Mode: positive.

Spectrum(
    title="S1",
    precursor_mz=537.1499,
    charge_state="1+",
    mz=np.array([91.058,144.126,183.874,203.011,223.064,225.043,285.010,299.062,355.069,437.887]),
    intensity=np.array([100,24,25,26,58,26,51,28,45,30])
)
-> Reads as siloxane background ion. Estimated probability 0.95. tR 5.0 min.

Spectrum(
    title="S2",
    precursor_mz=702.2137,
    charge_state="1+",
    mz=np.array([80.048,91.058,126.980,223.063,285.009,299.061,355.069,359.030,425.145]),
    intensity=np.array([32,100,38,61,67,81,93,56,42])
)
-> Reads as siloxane background ion. Estimated probability 0.95. tR 4.9 min.

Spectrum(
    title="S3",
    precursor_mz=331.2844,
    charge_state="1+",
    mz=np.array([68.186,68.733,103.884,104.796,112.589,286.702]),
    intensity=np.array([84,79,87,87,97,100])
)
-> Best ion formula, uncertain: C19H39O4+. This scan alone may not settle the call. Much of the strong signal is not assigned to this ion. tR 5.0 min.

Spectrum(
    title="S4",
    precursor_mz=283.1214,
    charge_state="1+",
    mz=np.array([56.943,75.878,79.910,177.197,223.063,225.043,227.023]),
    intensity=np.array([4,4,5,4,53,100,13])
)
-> Reads as siloxane background ion. Estimated probability 0.95. tR 4.9 min.

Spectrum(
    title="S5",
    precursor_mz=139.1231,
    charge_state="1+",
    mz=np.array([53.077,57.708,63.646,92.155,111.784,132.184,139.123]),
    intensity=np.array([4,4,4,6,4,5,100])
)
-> The ion is C8H15N2+. This scan alone may not settle the call. tR 4.9 min.

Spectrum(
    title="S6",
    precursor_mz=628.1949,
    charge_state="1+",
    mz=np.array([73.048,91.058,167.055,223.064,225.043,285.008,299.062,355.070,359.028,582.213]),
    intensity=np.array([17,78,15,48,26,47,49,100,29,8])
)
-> Reads as siloxane background ion. Estimated probability 0.95. tR 4.9 min.

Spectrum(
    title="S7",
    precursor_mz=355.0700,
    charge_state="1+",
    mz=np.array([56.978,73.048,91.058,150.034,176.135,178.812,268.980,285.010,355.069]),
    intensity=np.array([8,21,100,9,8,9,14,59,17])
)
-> Reads as siloxane background ion. Estimated probability 0.95. tR 4.9 min.

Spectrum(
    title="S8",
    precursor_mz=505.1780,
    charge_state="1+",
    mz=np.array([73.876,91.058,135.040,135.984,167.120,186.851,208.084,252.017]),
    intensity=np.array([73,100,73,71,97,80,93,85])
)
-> Reads as siloxane background ion. This scan alone may not settle the call. Estimated probability 0.93. tR 5.0 min.

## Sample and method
Organism: Homo sapiens
Mass spectrometer: Thermo Scientific Q Exactive Orbitrap
Method: lipidomics positive mode
Time: run-in end (before transplantation)
Material: cerebrospinal fluid
Clinical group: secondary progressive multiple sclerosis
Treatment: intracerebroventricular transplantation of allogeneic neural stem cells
Sample: time group: REND
Title: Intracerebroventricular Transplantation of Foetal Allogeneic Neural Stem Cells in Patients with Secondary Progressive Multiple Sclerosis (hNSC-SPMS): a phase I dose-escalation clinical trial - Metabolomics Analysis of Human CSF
